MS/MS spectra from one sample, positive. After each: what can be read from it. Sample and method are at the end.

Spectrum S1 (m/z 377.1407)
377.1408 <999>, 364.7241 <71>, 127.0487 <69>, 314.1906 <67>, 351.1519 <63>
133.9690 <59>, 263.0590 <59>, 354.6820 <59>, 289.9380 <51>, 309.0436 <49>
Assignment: Best ion formula, uncertain: C14H26NaO10+. This scan alone may not settle the call. It comes off at 144 s.

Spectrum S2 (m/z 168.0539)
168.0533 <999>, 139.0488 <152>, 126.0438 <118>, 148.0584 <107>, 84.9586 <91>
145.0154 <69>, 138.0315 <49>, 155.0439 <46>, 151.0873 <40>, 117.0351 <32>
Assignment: Neutral losses: C2H2O to 126.0438. It comes off at 138 s.

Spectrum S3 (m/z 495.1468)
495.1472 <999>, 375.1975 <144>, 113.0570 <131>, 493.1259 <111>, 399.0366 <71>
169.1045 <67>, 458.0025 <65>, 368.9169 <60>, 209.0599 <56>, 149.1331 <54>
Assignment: Main product ions: 209.0599 C14H9O2+, 149.1331 C11H17+, 113.0570 C4H10NaO2+. Best ion formula, uncertain: C21H28NaO12+. It comes off at 141 s.

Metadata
Species: Homo sapiens
Instrument: maXis impact HD
Material: stool (fecal swab)
Extract: 90% ethanol-water
Method: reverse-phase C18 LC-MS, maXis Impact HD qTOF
Data set: American Gut Phase 1 - Metabolomics
Tags: human, stool, fecal, metabolome
